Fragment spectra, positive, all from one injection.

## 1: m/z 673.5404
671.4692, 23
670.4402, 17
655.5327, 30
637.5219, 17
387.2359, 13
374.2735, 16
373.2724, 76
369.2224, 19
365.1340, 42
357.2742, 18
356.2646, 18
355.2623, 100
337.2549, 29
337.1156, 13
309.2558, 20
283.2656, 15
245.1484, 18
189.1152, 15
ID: Precursor loses 2 H2O to 637.5219. The ion is C42H73O6+. This scan alone may not settle the call. Retention 8.6 min.

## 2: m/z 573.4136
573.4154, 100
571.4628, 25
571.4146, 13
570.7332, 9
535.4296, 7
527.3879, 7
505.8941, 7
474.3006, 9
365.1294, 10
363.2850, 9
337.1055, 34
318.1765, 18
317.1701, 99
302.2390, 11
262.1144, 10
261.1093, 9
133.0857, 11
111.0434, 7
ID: Tentative composition C33H58NaO6+. This scan alone may not settle the call. Retention 8.7 min.

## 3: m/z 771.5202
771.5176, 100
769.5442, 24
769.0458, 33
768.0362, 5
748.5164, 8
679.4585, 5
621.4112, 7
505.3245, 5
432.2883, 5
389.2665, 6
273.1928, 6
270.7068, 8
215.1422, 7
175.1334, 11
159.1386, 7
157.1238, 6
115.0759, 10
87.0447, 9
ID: Fragments with one fitting formula: 159.1386 C9H19O2+, 115.0759 C6H11O2+, 87.0447 C4H7O2+. No formula scored well. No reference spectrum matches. Retention 8.7 min.

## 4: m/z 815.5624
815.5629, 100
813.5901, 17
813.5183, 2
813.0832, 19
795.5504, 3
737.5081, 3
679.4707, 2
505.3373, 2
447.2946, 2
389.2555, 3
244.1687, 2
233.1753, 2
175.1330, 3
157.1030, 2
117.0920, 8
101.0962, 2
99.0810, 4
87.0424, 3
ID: Fragments with one fitting formula: 101.0962 C6H13O+, 99.0810 C6H11O+. No formula scored well. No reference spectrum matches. Retention 8.7 min.

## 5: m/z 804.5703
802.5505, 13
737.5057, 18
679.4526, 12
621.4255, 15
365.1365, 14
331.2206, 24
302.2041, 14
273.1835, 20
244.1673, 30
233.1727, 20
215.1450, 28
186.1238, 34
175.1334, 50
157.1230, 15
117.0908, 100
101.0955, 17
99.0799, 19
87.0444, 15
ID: Fragments with one fitting formula: 157.1230 C9H17O2+, 87.0444 C4H7O2+. No formula scored well. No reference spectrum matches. Retention 8.7 min.

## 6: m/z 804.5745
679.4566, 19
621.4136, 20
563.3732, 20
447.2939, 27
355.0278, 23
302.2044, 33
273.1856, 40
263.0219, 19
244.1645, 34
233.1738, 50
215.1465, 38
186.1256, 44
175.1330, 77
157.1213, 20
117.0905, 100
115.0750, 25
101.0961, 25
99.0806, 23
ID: Fragments with one fitting formula: 99.0806 C6H11O+. No formula scored well. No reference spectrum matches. Retention 8.7 min.

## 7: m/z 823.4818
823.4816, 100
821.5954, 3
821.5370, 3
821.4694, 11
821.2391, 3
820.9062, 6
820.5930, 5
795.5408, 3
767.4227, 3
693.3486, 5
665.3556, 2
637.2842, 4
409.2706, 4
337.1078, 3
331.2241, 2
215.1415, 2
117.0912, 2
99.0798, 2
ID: Tentative composition C42H72NaO14+. Retention 8.7 min.

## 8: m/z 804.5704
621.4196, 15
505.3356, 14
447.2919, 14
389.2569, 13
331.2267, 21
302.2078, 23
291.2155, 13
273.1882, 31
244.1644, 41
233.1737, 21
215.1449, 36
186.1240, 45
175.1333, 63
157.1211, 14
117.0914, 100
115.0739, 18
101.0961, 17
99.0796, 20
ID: Fragments with one fitting formula: 117.0914 C6H13O2+, 101.0961 C6H13O+. No formula scored well. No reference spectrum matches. Retention 8.7 min.

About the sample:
Source: Homo sapiens
Instrument: maXis
Run details: material: feces
Study: Danone fermentation study
Tags: fecal, fermentation, fermented foods
